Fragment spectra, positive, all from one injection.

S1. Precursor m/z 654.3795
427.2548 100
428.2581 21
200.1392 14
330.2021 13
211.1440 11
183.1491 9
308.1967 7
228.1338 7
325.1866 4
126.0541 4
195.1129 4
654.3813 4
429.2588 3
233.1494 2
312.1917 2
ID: [M+H]+ of C30H51N7O9; a weak lead is CCC(C)C(NC(=O)C(N)CC(N)=O)C(=O)N1CCCC1C(=O)N1CCCC1C(=O)NC(CC(C)C)C(=O)NC(C(=O)O)C(C)O or something close to it. Likely class: Polypeptides. Elutes at 292 s.
Possible structures for C30H51N7O9 [M+H]+ (probability): CCC(C)C(NC(=O)C(N)CC(N)=O)C(=O)N1CCCC1C(=O)N1CCCC1C(=O)NC(CC(C)C)C(=O)NC(C(=O)O)C(C)O, p=0.37; CC(C)CC(NC(=O)C1CCCN1C(=O)C1CCCN1C(=O)C(CC(C)C)NC(=O)C(N)CC(N)=O)C(=O)NC(C(=O)O)C(C)O, p=0.06; other, p=0.57
Fragment ions: 183.1491: C10H19N2O+; 200.1392: C9H18N3O2+; 211.1440: C11H19N2O2+; 228.1338: C10H18N3O3+; 654.3813: C30H52N7O9+ (precursor)

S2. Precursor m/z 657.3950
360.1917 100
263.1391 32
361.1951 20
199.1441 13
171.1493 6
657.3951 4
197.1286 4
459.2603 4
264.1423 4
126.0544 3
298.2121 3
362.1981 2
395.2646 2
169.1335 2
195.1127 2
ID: Likely CC(C)C(N)C(=O)NC(C(=O)NC(C(=O)N1CCCC1C(=O)N1CCCC1C(=O)NC(Cc1ccccc1)C(=O)O)C(C)C)C(C)C or a close isomer (C34H52N6O7, [M+H]+). Likely class: Polypeptides. Elutes at 349 s.
Possible structures for C34H52N6O7 [M+H]+ (probability): CC(C)C(N)C(=O)NC(C(=O)NC(C(=O)N1CCCC1C(=O)N1CCCC1C(=O)NC(Cc1ccccc1)C(=O)O)C(C)C)C(C)C, p=0.72; other, p=0.28
Fragment ions: 171.1493: C9H19N2O+; 197.1286: C10H17N2O2+; 199.1441: C10H19N2O2+; 459.2603: C24H35N4O5+; 657.3951: C34H53N6O7+ (precursor)

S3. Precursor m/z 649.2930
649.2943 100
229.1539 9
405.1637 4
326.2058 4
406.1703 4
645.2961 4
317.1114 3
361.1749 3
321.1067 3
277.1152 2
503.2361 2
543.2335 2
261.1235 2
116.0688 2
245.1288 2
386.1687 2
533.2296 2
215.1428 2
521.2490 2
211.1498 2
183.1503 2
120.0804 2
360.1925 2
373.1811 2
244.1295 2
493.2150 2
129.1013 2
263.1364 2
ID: Mass differences fit C6H10O4 to 503.2361. Low-mass fragments fit 116.0688 C5H10NO2+. Elutes at 399 s.

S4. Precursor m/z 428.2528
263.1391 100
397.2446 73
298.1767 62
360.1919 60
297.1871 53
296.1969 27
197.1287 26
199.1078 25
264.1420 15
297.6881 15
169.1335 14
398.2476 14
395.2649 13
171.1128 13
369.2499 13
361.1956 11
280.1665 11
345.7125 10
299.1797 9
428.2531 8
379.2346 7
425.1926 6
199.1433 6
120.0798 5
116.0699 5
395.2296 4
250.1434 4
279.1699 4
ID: Mass differences fit C5H8 to 360.1919. Low-mass fragments fit 116.0699 C5H10NO2+. Elutes at 358 s.

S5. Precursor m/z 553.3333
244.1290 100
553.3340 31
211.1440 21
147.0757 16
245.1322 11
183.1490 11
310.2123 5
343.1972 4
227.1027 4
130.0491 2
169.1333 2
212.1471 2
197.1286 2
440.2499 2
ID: [M+H]+ of C26H44N6O7; a weak lead is CC(C)CC(N)C(=O)N1CCCC1C(=O)NC(C(=O)N1CCCC1C(=O)NC(CCC(N)=O)C(=O)O)C(C)C or something close to it. Elutes at 257 s.
Possible structures for C26H44N6O7 [M+H]+ (probability): CC(C)CC(N)C(=O)N1CCCC1C(=O)NC(C(=O)N1CCCC1C(=O)NC(CCC(N)=O)C(=O)O)C(C)C, p=0.54; CCC(C)C(N)C(=O)N1CCCC1C(=O)NC(C(=O)N1CCCC1C(=O)NC(CCC(N)=O)C(=O)O)C(C)C (in silico), p=0.07; other, p=0.39
Fragment ions: 147.0757: C5H11N2O3+; 183.1490: C10H19N2O+; 211.1440: C11H19N2O2+; 553.3340: C26H45N6O7+ (precursor)

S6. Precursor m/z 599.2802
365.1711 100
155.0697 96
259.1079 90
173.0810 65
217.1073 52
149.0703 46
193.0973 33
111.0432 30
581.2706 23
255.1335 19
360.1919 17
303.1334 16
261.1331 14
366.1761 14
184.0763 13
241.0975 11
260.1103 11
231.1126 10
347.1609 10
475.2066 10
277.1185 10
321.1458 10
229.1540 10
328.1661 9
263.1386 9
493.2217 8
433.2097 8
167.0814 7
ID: Mass differences fit H2O to 581.2706. Tentative formulas, best first: C28H43N2O12+, score 0.15. Elutes at 385 s.

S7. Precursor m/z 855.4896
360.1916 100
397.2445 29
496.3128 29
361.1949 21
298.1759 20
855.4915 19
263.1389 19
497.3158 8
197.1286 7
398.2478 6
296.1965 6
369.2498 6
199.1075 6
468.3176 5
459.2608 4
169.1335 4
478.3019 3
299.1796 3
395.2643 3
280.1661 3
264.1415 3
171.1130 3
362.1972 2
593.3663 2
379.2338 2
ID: [M+H]+ of C43H66N8O10; a weak lead is CC(C)C(NC(=O)C(NC(=O)C1CCCN1C(=O)C(N)C(C)O)C(C)C)C(=O)NC(C(=O)N1CCCC1C(=O)N1CCCC1C(=O)NC(Cc1ccccc1)C(=O)O)C(C)C or something close to it. Likely class: Polypeptides. Elutes at 363 s.
Possible structures for C43H66N8O10 [M+H]+ (probability): CC(C)C(NC(=O)C(NC(=O)C1CCCN1C(=O)C(N)C(C)O)C(C)C)C(=O)NC(C(=O)N1CCCC1C(=O)N1CCCC1C(=O)NC(Cc1ccccc1)C(=O)O)C(C)C, p=0.62; other, p=0.38
Fragment ions: 197.1286: C10H17N2O2+; 199.1075: C9H15N2O3+; 855.4915: C43H67N8O10+ (precursor)

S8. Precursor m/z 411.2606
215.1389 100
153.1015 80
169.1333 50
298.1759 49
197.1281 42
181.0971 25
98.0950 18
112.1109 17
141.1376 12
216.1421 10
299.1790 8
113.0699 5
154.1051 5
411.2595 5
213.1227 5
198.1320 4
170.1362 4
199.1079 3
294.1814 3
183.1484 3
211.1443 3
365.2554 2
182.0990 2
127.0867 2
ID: Likely formula C20H34N4O5 ([M+H]+, ion C20H35N4O5+). Elutes at 268 s.
Fragment ions: 98.0950: C6H12N+; 112.1109: C7H14N+; 113.0699: C5H9N2O+; 141.1376: C8H17N2+; 153.1015: C8H13N2O+; 169.1333: C9H17N2O+; 181.0971: C9H13N2O2+; 197.1281: C10H17N2O2+; 213.1227: C10H17N2O3+; 215.1389: C10H19N2O3+; 411.2595: C20H35N4O5+ (precursor)

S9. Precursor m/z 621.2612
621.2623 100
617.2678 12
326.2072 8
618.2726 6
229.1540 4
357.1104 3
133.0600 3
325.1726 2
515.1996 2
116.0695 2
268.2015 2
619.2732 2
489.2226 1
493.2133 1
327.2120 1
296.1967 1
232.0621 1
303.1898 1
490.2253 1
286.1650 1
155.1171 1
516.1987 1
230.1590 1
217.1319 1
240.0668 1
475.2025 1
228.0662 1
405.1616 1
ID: Mass differences fit C5H8O4 to 489.2226. Low-mass fragments fit 116.0695 C5H10NO2+. Elutes at 387 s.

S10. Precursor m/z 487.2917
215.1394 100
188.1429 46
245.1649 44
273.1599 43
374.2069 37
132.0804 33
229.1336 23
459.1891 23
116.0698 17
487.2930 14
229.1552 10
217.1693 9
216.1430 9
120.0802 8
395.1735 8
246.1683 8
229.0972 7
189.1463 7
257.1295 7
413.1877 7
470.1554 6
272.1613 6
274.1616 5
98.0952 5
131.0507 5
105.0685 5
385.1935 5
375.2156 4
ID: Likely formula C26H38N4O5 ([M+H]+, ion C26H39N4O5+). Elutes at 392 s.
Fragment ions: 98.0952: C6H12N+; 105.0685: C8H9+; 116.0698: C5H10NO2+; 132.0804: C9H10N+; 188.1429: C13H18N+; 217.1693: C14H21N2+; 229.1336: C14H17N2O+; 245.1649: C15H21N2O+; 273.1599: C16H21N2O2+; 487.2930: C26H39N4O5+ (precursor)

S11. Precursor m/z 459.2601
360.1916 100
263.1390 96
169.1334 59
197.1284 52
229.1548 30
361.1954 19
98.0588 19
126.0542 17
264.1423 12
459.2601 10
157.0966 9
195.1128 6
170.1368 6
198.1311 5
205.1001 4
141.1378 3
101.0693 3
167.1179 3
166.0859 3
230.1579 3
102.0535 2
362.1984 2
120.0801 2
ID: Likely formula C24H34N4O5 ([M+H]+, ion C24H35N4O5+). Likely class: Polypeptides. A better scan would help confirm this. Elutes at 291 s.
Possible structures for C24H34N4O5 [M+H]+ (probability): CC(C)C(N)C(=O)N1CCCC1C(=O)N1CCCC1C(=O)NC(Cc1ccccc1)C(=O)O (in silico), p=0.19; other, p=0.81
Fragment ions: 98.0588: C5H8NO+; 126.0542: C6H8NO2+; 157.0966: C7H13N2O2+; 169.1334: C9H17N2O+; 195.1128: C10H15N2O2+; 197.1284: C10H17N2O2+; 360.1916: C19H26N3O4+ (loss of C5H9NO); 459.2601: C24H35N4O5+ (precursor)

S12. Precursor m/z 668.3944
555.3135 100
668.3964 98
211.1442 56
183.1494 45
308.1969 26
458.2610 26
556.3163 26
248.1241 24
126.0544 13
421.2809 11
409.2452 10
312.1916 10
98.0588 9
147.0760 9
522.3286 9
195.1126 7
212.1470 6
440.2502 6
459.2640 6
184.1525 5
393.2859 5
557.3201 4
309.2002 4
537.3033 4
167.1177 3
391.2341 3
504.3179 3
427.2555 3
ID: [M+H]+ of C31H53N7O9; a weak lead is CCC(C)C(N)C(=O)N1CCCC1C(=O)N1CCCC1C(=O)NC(CC(C)C)C(=O)NC(C(=O)NC(CCC(N)=O)C(=O)O)C(C)O or something close to it. Likely class: Polypeptides. Elutes at 279 s.
Possible structures for C31H53N7O9 [M+H]+ (probability): CCC(C)C(N)C(=O)N1CCCC1C(=O)N1CCCC1C(=O)NC(CC(C)C)C(=O)NC(C(=O)NC(CCC(N)=O)C(=O)O)C(C)O, p=0.37; CCC(C)C(N)C(=O)N1CCCC1C(=O)N1CCCC1C(=O)NC(C(=O)NC(C(=O)NC(CCC(N)=O)C(=O)O)C(C)O)C(C)CC (in silico), p=0.03; other, p=0.60
Fragment ions: 98.0588: C5H8NO+; 126.0544: C6H8NO2+; 147.0760: C5H11N2O3+; 183.1494: C10H19N2O+; 195.1126: C10H15N2O2+; 211.1442: C11H19N2O2+; 440.2502: C20H34N5O6+; 522.3286: C26H44N5O6+; 668.3964: C31H54N7O9+ (precursor)

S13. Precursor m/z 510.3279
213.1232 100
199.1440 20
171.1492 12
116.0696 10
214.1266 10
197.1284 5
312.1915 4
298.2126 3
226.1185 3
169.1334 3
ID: Likely CC(C)C(N)C(=O)NC(C(=O)NC(C(=O)N1CCCC1C(=O)N1CCCC1C(=O)O)C(C)C)C(C)C or a close isomer (C25H43N5O6, [M+H]+). Likely class: Polypeptides. Elutes at 254 s.
Possible structures for C25H43N5O6 [M+H]+ (probability): CC(C)C(N)C(=O)NC(C(=O)NC(C(=O)N1CCCC1C(=O)N1CCCC1C(=O)O)C(C)C)C(C)C, p=0.78; other, p=0.22
Fragment ions: 116.0696: C5H10NO2+; 171.1492: C9H19N2O+; 197.1284: C10H17N2O2+; 199.1440: C10H19N2O2+; 213.1232: C10H17N2O3+; 312.1915: C15H26N3O4+

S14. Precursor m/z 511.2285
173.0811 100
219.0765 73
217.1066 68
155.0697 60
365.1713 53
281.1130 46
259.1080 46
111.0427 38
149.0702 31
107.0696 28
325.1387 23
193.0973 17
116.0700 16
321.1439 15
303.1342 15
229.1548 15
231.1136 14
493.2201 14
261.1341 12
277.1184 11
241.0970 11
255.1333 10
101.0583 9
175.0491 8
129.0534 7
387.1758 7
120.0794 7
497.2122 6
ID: Mass differences fit H2O to 493.2201, C6H10O4 to 365.1713. Low-mass fragments fit 116.0700 C5H10NO2+. Tentative formulas, best first: C24H35N2O10+, score 0.09. Elutes at 370 s.

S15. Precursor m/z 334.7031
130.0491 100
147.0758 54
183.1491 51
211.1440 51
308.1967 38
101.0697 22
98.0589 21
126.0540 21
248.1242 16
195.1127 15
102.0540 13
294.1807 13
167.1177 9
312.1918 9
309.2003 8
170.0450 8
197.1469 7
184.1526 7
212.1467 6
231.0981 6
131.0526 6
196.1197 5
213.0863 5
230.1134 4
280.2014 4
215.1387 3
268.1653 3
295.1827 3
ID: Low-mass fragments fit 102.0540 C4H8NO2+, 101.0697 C4H9N2O+. Elutes at 283 s.

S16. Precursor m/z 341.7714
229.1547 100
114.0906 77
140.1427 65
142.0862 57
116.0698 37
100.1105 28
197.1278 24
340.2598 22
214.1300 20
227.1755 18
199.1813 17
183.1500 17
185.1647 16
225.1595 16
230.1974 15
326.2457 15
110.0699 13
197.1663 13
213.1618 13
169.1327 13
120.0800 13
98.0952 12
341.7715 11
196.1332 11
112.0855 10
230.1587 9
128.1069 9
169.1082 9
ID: Low-mass fragments fit 140.1427 C9H18N+, 116.0698 C5H10NO2+, 100.1105 C6H14N+, 98.0952 C6H12N+. Elutes at 314 s.

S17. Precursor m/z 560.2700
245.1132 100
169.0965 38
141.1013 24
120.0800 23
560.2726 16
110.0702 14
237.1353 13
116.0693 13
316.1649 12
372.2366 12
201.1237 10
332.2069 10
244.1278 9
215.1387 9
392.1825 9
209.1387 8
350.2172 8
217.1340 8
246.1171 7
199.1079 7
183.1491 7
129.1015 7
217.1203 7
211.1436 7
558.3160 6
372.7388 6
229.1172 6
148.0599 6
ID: Best ion formula, uncertain: C27H38N5O8+. Elutes at 270 s.
Possible structures for C27H37N5O8 [M+H]+ (probability): CC(N)C(=O)N1CCCC1C(=O)NC(Cc1ccccc1)C(=O)N1CCCC1C(=O)NC(CCC(=O)O)C(=O)O, p=0.38; CC1NC(=O)C(C)OC(=O)C(C(C)O)NC(=O)C2CCCN2C(=O)C(C)NC(=O)C(Cc2ccccc2)NC1=O (in silico), p=0.03; other, p=0.59
Fragment ions: 110.0702: C5H8N3+; 116.0693: C5H10NO2+; 129.1015: C6H13N2O+; 141.1013: C7H13N2O+; 169.0965: C8H13N2O2+; 183.1491: C10H19N2O+; 199.1079: C9H15N2O3+; 201.1237: C9H17N2O3+; 211.1436: C11H19N2O2+; 215.1387: C10H19N2O3+; 217.1203: C14H17O2+; 217.1340: C13H17N2O+; 229.1172: C10H17N2O4+; 244.1278: C10H18N3O4+; 560.2726: C27H38N5O8+ (precursor)

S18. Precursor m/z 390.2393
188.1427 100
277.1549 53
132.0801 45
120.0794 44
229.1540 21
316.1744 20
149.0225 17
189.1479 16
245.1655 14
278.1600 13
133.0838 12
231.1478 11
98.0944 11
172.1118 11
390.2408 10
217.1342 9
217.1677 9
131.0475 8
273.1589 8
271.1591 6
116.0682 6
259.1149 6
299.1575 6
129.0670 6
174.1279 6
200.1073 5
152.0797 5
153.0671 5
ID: Best ion formula, uncertain: C21H32N3O4+. Elutes at 396 s.
Fragment ions: 98.0944: C6H12N+; 116.0682: C5H10NO2+; 129.0670: C5H9N2O2+; 131.0475: C9H7O+; 132.0801: C9H10N+; 149.0225: C8H5O3+; 152.0797: C7H10N3O+; 153.0671: C12H9+; 172.1118: C12H14N+; 174.1279: C12H16N+; 188.1427: C13H18N+; 200.1073: C13H14NO+; 217.1342: C13H17N2O+; 217.1677: C14H21N2+; 229.1540: C11H21N2O3+; 231.1478: C14H19N2O+; 245.1655: C15H21N2O+; 273.1589: C16H21N2O2+; 390.2408: C21H32N3O4+ (precursor)

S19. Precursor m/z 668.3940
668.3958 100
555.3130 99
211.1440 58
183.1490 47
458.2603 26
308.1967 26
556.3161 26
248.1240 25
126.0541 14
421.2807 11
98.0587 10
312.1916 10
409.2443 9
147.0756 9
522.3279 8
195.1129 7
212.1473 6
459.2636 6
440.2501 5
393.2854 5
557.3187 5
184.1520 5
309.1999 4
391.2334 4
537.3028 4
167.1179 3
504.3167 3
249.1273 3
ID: [M+H]+ of C31H53N7O9; a weak lead is CCC(C)C(N)C(=O)N1CCCC1C(=O)N1CCCC1C(=O)NC(CC(C)C)C(=O)NC(C(=O)NC(CCC(N)=O)C(=O)O)C(C)O or something close to it. Elutes at 273 s.
Possible structures for C31H53N7O9 [M+H]+ (probability): CCC(C)C(N)C(=O)N1CCCC1C(=O)N1CCCC1C(=O)NC(CC(C)C)C(=O)NC(C(=O)NC(CCC(N)=O)C(=O)O)C(C)O, p=0.37; CCC(C)C(N)C(=O)N1CCCC1C(=O)N1CCCC1C(=O)NC(C(=O)NC(C(=O)NC(CCC(N)=O)C(=O)O)C(C)O)C(C)CC (in silico), p=0.03; other, p=0.60
Fragment ions: 98.0587: C5H8NO+; 126.0541: C6H8NO2+; 147.0756: C5H11N2O3+; 183.1490: C10H19N2O+; 195.1129: C10H15N2O2+; 211.1440: C11H19N2O2+; 440.2501: C20H34N5O6+; 522.3279: C26H44N5O6+; 668.3958: C31H54N7O9+ (precursor)

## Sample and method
Source: Photorhabdus or Xenorhabdus
MS platform: impact
Preparation in this study: Bacterial cultures grown in two media, extracted with methanol, analysed by LC-MS/MS on a Bruker impact qTOF.
Sample metadata: extract: methanol; material: bacterial culture extract; method: Bruker impact qTOF LC-MS/MS
Data set: PhotoXeno Thai screen
Tags: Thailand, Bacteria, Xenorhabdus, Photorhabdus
